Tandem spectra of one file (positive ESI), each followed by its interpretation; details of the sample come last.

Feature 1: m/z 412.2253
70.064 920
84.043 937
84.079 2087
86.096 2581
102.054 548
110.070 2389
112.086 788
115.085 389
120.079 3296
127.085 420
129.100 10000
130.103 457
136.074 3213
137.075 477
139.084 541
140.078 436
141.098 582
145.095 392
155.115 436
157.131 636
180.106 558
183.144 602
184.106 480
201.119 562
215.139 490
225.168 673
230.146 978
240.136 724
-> Formula candidates: C20H34N3O4S+, score 0.15. By mass alone: 102.054 C4H8NO2+, 86.096 C5H12N+, 84.079 C5H10N+, 70.064 C4H8N+. Often a marker: 86.096 (leucine or isoleucine immonium), 84.079 (lysine or pipecolate immonium); isomers are possible. Observed at 3.0 min.

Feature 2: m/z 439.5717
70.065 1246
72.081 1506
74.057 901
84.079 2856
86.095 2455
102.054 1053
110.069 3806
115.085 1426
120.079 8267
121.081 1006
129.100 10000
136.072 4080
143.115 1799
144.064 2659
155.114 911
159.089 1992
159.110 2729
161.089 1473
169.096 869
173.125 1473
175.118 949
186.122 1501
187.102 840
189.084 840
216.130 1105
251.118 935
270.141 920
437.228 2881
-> By mass alone: 115.085 C5H11N2O+, 102.054 C4H8NO2+, 86.095 C5H12N+, 84.079 C5H10N+, 72.081 C4H10N+, 70.065 C4H8N+. Often a marker: 86.095 (leucine or isoleucine immonium), 84.079 (lysine or pipecolate immonium); isomers are possible. Observed at 3.0 min.

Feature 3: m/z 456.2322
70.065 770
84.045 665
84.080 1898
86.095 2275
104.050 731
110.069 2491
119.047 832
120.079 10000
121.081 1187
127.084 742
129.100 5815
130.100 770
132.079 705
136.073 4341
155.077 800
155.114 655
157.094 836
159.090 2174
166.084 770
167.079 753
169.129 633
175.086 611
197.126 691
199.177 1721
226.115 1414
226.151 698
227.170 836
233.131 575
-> By mass alone: 86.095 C5H12N+, 84.080 C5H10N+, 84.045 C4H6NO+, 70.065 C4H8N+. Often a marker: 86.095 (leucine or isoleucine immonium), 84.080 (lysine or pipecolate immonium); isomers are possible. Observed at 3.0 min.

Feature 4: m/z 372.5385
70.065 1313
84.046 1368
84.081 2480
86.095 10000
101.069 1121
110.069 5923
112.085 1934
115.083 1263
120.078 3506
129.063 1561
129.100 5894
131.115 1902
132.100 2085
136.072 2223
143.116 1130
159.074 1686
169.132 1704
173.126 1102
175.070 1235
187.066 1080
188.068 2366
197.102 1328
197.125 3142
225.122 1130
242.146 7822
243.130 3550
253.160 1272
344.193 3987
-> By mass alone: 101.069 C4H9N2O+, 86.095 C5H12N+, 84.081 C5H10N+, 84.046 C4H6NO+, 70.065 C4H8N+. Often a marker: 86.095 (leucine or isoleucine immonium), 84.081 (lysine or pipecolate immonium); isomers are possible. Observed at 3.0 min.

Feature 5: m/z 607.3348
70.066 898 = C4H8N+
84.046 1040
84.079 1254 = C5H10N+
86.095 3845 = C5H12N+
101.070 1320 = C4H9N2O+
110.069 1501 = C5H8N3+
120.080 1365
129.100 4587
130.102 786
136.073 10000
181.095 2842
199.177 4141
200.101 3459 = C8H14N3O3+
200.135 1654
200.178 1192
201.083 3901
201.120 984
218.112 2603 = C8H16N3O4+
226.113 1136 = C5H16N5O5+
227.172 5151 = C12H23N2O2+
228.130 934 = C5H18N5O5+
228.176 964
249.156 913
292.126 3435
303.160 1081
364.144 1583 = C12H22N5O8+
381.172 2207
607.332 827
-> Tentative composition C29H47N6O8+. This scan alone may not settle the call. (p = 0.69). Observed at 3.0 min.
Ranked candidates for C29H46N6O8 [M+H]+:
CCC(C)C(NC(=O)C(N)CC(C)C)C(=O)NC(Cc1ccc(O)cc1)C(=O)NC(CCC(N)=O)C(=O)NC(C)C(=O)O (in silico): 7%
CC(C)CC(N)C(=O)NC(CC(C)C)C(=O)NC(CCC(N)=O)C(=O)NC(C)C(=O)NC(Cc1ccc(O)cc1)C(=O)O: 5%
other: 88%

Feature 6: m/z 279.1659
84.080 118
86.096 2793 = C5H12N+
87.098 108
93.070 112
103.053 1012 = C8H7+
120.079 10000
121.081 690
130.061 107
132.079 103
149.058 124
166.083 646
201.044 110
-> Tentatively H-Phe-Leu-OH, CC(C)CC(NC(=O)C(N)Cc1ccccc1)C(=O)O or a related isomer (C15H22N2O3, [M+H]+). (p = 0.55). Observed at 3.1 min.

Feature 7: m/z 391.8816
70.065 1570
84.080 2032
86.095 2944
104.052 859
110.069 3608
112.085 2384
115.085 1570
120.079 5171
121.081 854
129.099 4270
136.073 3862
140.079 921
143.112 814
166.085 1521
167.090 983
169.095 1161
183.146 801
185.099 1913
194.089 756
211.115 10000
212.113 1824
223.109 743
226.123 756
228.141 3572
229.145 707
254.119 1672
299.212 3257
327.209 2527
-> By mass alone: 115.085 C5H11N2O+, 86.095 C5H12N+, 84.080 C5H10N+, 70.065 C4H8N+. Often a marker: 86.095 (leucine or isoleucine immonium), 84.080 (lysine or pipecolate immonium), 70.065 (proline immonium); isomers are possible. Observed at 3.1 min.

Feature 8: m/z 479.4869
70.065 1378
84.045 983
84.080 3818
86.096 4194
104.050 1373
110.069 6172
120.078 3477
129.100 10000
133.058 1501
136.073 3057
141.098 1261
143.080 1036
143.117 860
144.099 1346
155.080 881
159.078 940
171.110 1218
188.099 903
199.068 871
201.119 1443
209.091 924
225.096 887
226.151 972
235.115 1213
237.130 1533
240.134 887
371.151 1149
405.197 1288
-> By mass alone: 86.096 C5H12N+, 84.080 C5H10N+, 84.045 C4H6NO+, 70.065 C4H8N+. Often a marker: 86.096 (leucine or isoleucine immonium), 84.080 (lysine or pipecolate immonium); isomers are possible. Observed at 3.1 min.

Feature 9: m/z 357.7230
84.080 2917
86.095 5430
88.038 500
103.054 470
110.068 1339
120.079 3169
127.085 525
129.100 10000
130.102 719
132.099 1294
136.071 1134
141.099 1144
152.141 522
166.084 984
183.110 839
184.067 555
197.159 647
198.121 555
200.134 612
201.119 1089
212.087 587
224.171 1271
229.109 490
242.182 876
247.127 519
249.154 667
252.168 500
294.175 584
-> By mass alone: 86.095 C5H12N+, 84.080 C5H10N+. Often a marker: 86.095 (leucine or isoleucine immonium), 84.080 (lysine or pipecolate immonium); isomers are possible. Observed at 3.1 min.

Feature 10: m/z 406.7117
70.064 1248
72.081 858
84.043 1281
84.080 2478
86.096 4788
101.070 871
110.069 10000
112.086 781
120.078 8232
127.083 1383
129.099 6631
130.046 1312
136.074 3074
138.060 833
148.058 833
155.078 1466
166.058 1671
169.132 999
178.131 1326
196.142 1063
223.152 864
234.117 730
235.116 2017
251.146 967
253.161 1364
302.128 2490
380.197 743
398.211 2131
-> By mass alone: 101.070 C4H9N2O+, 86.096 C5H12N+, 84.080 C5H10N+, 72.081 C4H10N+, 70.064 C4H8N+. Often a marker: 86.096 (leucine or isoleucine immonium), 84.080 (lysine or pipecolate immonium); isomers are possible. Observed at 3.1 min.

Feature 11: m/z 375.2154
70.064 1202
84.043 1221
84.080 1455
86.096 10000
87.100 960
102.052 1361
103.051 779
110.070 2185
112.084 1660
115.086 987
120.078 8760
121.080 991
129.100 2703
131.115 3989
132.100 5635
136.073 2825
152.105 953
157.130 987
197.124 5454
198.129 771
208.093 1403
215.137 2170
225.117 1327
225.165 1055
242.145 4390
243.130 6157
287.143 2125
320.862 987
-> By mass alone: 115.086 C5H11N2O+, 86.096 C5H12N+, 84.080 C5H10N+, 70.064 C4H8N+. Often a marker: 86.096 (leucine or isoleucine immonium); isomers are possible. Observed at 3.1 min.

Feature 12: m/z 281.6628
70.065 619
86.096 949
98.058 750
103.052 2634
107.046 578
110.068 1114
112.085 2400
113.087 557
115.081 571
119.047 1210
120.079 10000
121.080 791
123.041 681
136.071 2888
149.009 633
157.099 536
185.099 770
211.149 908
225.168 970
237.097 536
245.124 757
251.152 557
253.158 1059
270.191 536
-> By mass alone: 70.065 C4H8N+. Observed at 3.1 min.

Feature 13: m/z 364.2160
72.081 2039 = C4H10N+
84.079 601 = C5H10N+
86.096 1434 = C5H12N+
104.051 2937
110.067 614 = C3H9N3Na+
110.093 722 = C5H13NNa+
112.083 635 = C3H11N3Na+
120.079 2042
127.084 604
129.099 2386
132.045 405 = C8H6NO+
132.096 439
136.072 1130
147.041 662
155.113 1043 = C6H16N2NaO+
158.097 10000 = C11H12N+
159.099 1117
160.092 739
164.072 1775 = C9H10NO2+
166.083 385
171.145 2666
201.118 462 = C7H18N2NaO3+
203.118 6079
204.120 864
205.116 665 = C8H17N2O4+
231.113 503
231.166 925
251.098 513 = C10H16N2NaO4+
-> Ion C17H31N3NaO4+, likely [M+Na]+ of C17H31N3O4; structure open. Another ion of the same compound would help confirm this. (p = 0.87). Observed at 3.1 min.

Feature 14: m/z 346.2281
70.065 877 = C4H8N+
72.080 1589 = C4H10N+
74.059 1198 = C3H8NO+
84.080 1023 = C5H10N+
86.095 10000 = C5H12N+
104.050 712 = C7H6N+
110.069 1658
112.085 756 = C5H10N3+
120.079 3472
125.106 1061 = C7H13N2+
129.099 2834
132.100 2211 = C6H14NO2+
142.119 3862
143.122 873
147.045 959 = C9H7O2+
152.104 1982 = C4H14N3O3+
157.130 1343
164.072 994 = C9H10NO2+
169.130 1392
185.095 824 = C13H13O+
185.162 1532 = C10H21N2O+
187.140 6108
197.101 804
197.127 1493 = C10H17N2O2+
215.135 1473 = C10H19N2O3+
233.146 3806
253.161 1115
270.192 868
-> Tentatively Thr-Leu-Ile, CCC(C)C(NC(=O)C(CC(C)C)NC(=O)C(N)C(C)O)C(=O)O or a related isomer (C16H31N3O5, [M+H]+). (p = 0.52). Observed at 3.2 min.

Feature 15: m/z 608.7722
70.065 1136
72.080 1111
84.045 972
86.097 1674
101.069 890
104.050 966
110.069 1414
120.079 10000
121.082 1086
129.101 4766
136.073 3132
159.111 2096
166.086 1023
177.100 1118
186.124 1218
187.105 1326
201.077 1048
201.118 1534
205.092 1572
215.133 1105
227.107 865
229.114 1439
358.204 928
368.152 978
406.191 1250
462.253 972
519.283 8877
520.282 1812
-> By mass alone: 101.069 C4H9N2O+, 86.097 C5H12N+, 84.045 C4H6NO+, 72.080 C4H10N+, 70.065 C4H8N+. Often a marker: 86.097 (leucine or isoleucine immonium); isomers are possible. Observed at 3.2 min.

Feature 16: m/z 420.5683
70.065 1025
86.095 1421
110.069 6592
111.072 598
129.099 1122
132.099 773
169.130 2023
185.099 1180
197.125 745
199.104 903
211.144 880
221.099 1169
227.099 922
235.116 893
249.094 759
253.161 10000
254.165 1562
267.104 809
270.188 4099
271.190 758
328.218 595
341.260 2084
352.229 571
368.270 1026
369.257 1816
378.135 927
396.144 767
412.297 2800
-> By mass alone: 86.095 C5H12N+, 70.065 C4H8N+. Observed at 3.2 min.

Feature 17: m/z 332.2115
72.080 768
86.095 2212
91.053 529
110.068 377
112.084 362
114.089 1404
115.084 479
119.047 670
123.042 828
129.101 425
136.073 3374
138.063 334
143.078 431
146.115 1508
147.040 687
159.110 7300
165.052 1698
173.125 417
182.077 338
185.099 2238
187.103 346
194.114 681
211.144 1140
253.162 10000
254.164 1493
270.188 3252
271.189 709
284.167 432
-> By mass alone: 86.095 C5H12N+, 72.080 C4H10N+. Often a marker: 86.095 (leucine or isoleucine immonium); isomers are possible. Observed at 3.2 min.

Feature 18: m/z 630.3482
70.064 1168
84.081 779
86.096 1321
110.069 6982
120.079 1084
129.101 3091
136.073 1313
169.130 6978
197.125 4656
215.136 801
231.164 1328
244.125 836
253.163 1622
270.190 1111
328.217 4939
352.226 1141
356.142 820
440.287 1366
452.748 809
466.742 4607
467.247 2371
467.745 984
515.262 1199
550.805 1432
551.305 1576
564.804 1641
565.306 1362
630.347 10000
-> By mass alone: 86.096 C5H12N+, 84.081 C5H10N+, 70.064 C4H8N+. Often a marker: 86.096 (leucine or isoleucine immonium), 70.064 (proline immonium); isomers are possible. Observed at 3.2 min.

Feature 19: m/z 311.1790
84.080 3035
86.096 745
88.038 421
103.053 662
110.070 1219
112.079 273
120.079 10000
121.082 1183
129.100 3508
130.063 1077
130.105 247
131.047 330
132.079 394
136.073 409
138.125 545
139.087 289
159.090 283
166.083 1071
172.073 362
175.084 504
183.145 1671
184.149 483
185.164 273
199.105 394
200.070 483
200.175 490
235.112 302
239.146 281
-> By mass alone: 86.096 C5H12N+, 84.080 C5H10N+. Often a marker: 84.080 (lysine or pipecolate immonium); isomers are possible. Observed at 3.3 min.

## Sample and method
Source: Mus musculus
Instrument: impact
Method: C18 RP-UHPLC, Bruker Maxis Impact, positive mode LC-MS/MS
